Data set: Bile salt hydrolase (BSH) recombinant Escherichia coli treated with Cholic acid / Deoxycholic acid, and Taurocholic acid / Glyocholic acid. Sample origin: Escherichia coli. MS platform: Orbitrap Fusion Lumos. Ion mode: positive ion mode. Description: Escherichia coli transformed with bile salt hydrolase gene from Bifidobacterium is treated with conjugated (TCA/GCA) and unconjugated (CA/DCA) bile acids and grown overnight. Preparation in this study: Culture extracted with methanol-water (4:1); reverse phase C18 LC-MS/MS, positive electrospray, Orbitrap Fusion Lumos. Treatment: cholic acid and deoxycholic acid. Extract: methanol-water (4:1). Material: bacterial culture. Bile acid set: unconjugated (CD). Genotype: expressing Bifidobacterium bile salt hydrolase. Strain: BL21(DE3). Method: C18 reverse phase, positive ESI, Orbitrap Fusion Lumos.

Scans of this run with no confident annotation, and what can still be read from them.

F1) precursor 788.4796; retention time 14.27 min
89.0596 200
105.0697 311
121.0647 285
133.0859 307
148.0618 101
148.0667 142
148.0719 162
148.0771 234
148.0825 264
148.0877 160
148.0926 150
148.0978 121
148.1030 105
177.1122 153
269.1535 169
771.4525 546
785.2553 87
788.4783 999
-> Losses from the precursor: NH3 to 771.4525. By mass alone: 133.0859 C6H13O3+, 121.0647 C8H9O+, 105.0697 C8H9+, 89.0596 C4H9O2+. Possible markers: 133.0859 (polyethylene glycol unit), 89.0596 (polyethylene glycol unit).

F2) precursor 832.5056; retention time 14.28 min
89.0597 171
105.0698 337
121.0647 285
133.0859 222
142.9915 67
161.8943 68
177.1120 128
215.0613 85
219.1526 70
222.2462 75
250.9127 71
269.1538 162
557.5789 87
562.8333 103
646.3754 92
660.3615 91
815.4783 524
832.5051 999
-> Losses from the precursor: NH3 to 815.4783. By mass alone: 133.0859 C6H13O3+, 121.0647 C8H9O+, 105.0698 C8H9+, 89.0597 C4H9O2+. Possible markers: 133.0859 (polyethylene glycol unit), 89.0597 (polyethylene glycol unit).

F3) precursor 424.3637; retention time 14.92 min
71.0854 77 C5H11+
89.0596 338
133.0859 247
148.0582 76
148.0632 117
148.0683 154
148.0732 192
148.0785 302
148.0837 300
148.0887 190
148.0937 188
148.0987 109
162.9733 71
167.1477 72
239.1488 675 C10H23O6+
319.7782 69
379.3057 999 C20H43O6+
424.3634 972 C22H50NO6+ precursor
-> Likely Laureth-5, CCCCCCCCCCCCOCCOCCOCCOCCOCCO or a close isomer (C22H46O6, [M+NH4]+).
Chance of each structure for C22H46O6 [M+NH4]+: Laureth-5, CCCCCCCCCCCCOCCOCCOCCOCCOCCO, p=77%; other, p=23%

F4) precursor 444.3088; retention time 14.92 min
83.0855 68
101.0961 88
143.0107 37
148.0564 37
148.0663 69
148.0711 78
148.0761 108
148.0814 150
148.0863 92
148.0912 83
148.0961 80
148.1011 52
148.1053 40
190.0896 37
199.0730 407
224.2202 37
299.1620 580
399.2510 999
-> Losses from the precursor: C2H7N to 399.2510. By mass alone: 101.0961 C6H13O+, 83.0855 C6H11+.

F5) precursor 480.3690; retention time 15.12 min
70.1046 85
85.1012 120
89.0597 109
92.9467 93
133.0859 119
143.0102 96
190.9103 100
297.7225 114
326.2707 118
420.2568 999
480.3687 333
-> By mass alone: 133.0859 C6H13O3+, 89.0597 C4H9O2+, 85.1012 C6H13+.

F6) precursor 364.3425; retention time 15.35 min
89.0596 511
93.0511 358
133.0856 567
135.0992 324
151.0964 999 C6H15O4+
160.8383 412
175.9940 347
179.1615 332
204.1906 344
220.8587 331
304.8993 353
319.2849 792 C18H39O4+
-> Tentative composition C20H46NO4+.
Chance of each structure for C20H42O4 [M+NH4]+: 2-[2-(2-tetradecoxyethoxy)ethoxy]ethanol, CCCCCCCCCCCCCCOCCOCCOCCO, p=34%; other, p=66%

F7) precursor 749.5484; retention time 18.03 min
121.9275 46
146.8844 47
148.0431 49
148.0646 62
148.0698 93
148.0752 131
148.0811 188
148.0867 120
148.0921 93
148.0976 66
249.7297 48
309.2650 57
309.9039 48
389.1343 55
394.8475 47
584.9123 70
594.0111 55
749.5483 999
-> Unknown.

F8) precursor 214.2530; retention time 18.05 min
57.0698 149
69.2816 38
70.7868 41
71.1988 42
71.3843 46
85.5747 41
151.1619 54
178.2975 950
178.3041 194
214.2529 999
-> Composition C14H32N+; not identified further. This scan alone may not settle the call.

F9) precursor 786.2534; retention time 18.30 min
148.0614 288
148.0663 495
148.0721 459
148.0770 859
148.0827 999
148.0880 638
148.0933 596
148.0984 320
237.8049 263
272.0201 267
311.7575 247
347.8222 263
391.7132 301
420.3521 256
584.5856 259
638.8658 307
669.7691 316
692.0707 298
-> No confident match or formula.

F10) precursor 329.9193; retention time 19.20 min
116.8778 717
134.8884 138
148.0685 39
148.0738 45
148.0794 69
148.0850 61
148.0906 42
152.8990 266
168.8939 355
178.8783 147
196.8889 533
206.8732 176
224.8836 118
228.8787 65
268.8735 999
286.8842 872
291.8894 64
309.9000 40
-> Reads as inorganic or metal-containing ion.
